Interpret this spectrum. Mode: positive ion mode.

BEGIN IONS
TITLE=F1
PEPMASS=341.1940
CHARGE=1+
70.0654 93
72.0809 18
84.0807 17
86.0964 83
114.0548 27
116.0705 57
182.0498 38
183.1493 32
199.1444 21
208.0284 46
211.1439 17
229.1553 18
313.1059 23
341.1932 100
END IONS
By mass alone: 116.0705 C5H10NO2+, 114.0548 C5H8NO2+, 86.0964 C5H12N+, 84.0807 C5H10N+, 72.0809 C4H10N+, 70.0654 C4H8N+. Commonly read as 86.0964 (leucine or isoleucine immonium), 84.0807 (lysine or pipecolate immonium), 70.0654 (proline immonium), though other structures fit. Observed at 2.4 min.

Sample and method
Source: Mus musculus
Mass spectrometer: Q Exactive
Sample metadata: strain: C57BL/6N; material: feces; method: C18 UHPLC, Q Exactive, positive mode
Title: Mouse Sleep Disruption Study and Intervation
